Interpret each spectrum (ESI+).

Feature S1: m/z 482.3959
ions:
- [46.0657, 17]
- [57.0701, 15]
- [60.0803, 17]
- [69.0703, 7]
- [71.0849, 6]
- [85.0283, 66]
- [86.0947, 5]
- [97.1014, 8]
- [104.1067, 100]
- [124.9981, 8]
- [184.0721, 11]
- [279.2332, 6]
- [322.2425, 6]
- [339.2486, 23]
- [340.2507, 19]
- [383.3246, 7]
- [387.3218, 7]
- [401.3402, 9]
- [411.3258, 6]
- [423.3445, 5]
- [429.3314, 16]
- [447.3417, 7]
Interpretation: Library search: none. Formula candidates: C27H52N3O4+ (score 0.23, explains 85%). Fragments with one fitting formula: 104.1067 C5H14NO+, 85.0283 C4H5O2+, 46.0657 C2H8N+.

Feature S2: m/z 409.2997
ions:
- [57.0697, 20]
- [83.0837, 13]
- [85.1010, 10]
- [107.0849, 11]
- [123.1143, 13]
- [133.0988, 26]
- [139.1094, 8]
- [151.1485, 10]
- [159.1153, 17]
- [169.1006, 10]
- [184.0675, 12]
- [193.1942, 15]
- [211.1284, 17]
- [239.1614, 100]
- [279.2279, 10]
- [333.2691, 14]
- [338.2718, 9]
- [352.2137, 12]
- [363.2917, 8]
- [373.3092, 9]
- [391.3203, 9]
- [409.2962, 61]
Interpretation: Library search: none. No formula scored well. Fragments with one fitting formula: 169.1006 C13H13+, 107.0849 C8H11+, 57.0697 C4H9+.

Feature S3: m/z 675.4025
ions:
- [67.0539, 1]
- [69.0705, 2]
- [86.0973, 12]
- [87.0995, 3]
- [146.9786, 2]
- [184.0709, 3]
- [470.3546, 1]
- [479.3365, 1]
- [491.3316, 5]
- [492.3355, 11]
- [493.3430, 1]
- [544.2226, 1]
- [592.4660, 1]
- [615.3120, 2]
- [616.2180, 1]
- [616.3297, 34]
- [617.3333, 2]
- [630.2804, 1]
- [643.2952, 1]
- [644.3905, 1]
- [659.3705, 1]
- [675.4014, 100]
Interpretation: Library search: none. No formula scored well. Neutral losses: C3H9N to 616.3297. Fragments with one fitting formula: 86.0973 C5H12N+, 69.0705 C5H9+.

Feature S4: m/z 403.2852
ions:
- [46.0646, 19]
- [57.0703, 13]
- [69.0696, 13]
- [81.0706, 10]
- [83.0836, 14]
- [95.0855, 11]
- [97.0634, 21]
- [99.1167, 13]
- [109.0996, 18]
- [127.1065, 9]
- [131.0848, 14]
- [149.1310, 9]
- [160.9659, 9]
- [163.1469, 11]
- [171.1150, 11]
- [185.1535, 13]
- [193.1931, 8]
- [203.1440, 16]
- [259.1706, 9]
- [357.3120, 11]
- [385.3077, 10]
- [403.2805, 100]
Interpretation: Ion formula probably C25H39O4+.

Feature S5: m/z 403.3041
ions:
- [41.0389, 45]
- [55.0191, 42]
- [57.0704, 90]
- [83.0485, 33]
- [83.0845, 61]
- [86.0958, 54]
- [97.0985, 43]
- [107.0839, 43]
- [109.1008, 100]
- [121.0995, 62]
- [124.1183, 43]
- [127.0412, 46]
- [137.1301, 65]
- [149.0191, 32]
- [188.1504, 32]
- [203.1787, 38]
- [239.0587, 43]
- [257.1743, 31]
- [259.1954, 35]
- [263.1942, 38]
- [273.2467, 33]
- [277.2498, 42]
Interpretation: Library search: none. No formula scored well. Fragments with one fitting formula: 109.1008 C8H13+, 83.0845 C6H11+, 57.0704 C4H9+.

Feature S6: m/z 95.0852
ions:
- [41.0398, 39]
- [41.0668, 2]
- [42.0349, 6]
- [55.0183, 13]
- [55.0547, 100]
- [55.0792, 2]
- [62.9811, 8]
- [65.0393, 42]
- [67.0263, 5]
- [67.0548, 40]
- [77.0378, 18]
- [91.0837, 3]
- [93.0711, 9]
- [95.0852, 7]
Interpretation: Ion formula probably C7H11+. The call may need more than this one scan. Confidence 0.84.

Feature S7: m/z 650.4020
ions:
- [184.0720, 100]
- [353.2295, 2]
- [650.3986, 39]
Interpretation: Probably PC 24:2;O2, C32H61NO10P, as [M]+. Confidence 0.89.

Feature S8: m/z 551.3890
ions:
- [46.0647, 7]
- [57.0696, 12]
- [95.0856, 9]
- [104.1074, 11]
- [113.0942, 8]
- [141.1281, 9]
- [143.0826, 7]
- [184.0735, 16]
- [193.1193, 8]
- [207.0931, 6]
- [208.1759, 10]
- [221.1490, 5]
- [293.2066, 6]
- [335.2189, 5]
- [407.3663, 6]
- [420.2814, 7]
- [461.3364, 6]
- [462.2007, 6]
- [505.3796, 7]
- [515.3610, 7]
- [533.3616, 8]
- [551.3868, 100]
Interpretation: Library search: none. No formula scored well. Fragments with one fitting formula: 141.1281 C9H17O+, 104.1074 C5H14NO+, 57.0696 C4H9+.

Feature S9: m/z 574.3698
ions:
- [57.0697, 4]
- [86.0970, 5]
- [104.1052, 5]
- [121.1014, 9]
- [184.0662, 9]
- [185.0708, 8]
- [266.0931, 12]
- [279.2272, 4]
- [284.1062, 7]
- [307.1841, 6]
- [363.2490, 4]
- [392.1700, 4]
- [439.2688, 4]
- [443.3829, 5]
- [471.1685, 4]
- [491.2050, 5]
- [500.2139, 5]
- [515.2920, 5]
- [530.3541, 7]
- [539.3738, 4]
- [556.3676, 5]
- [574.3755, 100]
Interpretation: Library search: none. No formula scored well. Fragments with one fitting formula: 121.1014 C9H13+, 86.0970 C5H12N+, 57.0697 C4H9+.

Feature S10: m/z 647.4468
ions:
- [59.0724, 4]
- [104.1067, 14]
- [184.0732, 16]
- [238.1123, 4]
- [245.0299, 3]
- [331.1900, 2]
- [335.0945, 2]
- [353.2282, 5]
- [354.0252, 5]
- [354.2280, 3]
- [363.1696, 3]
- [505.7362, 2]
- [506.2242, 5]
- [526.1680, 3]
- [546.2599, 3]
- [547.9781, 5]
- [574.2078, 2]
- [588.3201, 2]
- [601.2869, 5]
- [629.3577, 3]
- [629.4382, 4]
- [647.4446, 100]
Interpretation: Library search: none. No formula scored well. Neutral losses: H2O to 629.4382. Fragments with one fitting formula: 104.1067 C5H14NO+.

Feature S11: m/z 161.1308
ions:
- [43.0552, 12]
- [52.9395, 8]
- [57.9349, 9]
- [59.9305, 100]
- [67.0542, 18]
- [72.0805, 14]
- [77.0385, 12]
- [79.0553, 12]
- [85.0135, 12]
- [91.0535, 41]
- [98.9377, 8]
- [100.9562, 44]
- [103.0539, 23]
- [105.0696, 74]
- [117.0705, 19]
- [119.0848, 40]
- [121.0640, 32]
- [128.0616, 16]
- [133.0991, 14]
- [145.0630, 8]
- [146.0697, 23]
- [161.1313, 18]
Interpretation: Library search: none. No formula scored well. Neutral losses: C2H4 to 133.0991, C3H6 to 119.0848. Fragments with one fitting formula: 105.0696 C8H9+, 103.0539 C8H7+, 67.0542 C5H7+.

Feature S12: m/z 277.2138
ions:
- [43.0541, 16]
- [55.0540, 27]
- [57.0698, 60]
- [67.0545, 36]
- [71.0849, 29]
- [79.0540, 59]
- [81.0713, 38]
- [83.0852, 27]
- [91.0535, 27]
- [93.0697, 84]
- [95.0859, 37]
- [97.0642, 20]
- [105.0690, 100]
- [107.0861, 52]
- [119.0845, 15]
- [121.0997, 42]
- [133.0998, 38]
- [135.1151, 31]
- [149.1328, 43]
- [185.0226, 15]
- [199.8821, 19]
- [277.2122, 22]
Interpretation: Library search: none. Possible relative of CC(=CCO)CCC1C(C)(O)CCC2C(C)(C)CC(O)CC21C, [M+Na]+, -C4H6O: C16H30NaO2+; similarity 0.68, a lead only. No formula scored well. Fragments with one fitting formula: 95.0859 C7H11+, 67.0545 C5H7+, 57.0698 C4H9+.

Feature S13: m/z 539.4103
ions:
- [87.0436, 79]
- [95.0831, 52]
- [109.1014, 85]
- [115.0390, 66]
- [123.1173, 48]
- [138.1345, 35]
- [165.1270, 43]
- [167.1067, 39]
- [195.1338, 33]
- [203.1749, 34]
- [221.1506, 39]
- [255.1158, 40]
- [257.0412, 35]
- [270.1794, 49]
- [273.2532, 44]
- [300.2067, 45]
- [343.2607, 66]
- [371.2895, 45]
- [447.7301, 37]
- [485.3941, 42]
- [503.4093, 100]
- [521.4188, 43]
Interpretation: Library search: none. No formula scored well. Fragments with one fitting formula: 115.0390 C5H7O3+, 109.1014 C8H13+, 87.0436 C4H7O2+.

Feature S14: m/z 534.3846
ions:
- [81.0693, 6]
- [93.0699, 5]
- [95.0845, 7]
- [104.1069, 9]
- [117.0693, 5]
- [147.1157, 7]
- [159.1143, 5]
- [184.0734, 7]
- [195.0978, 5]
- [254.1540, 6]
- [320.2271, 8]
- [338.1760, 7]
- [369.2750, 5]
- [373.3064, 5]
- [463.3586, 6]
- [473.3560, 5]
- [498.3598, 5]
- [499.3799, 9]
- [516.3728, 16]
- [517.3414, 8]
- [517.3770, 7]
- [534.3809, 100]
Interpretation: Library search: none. No formula scored well. Neutral losses: H2O to 516.3728, 2 H2O to 498.3598. Fragments with one fitting formula: 104.1069 C5H14NO+, 93.0699 C7H9+, 81.0693 C6H9+.

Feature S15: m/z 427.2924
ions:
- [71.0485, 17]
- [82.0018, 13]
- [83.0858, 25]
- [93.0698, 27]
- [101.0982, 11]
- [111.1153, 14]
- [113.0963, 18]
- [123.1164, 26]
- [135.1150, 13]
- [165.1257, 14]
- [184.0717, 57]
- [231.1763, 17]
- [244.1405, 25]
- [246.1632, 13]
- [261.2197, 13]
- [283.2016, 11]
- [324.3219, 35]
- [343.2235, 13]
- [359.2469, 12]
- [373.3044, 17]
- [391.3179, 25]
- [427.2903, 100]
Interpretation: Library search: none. No formula scored well. Fragments with one fitting formula: 123.1164 C9H15+, 93.0698 C7H9+, 83.0858 C6H11+.

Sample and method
Source: Homo sapiens
MS platform: 6545 Q-TOF LC/MS
Study: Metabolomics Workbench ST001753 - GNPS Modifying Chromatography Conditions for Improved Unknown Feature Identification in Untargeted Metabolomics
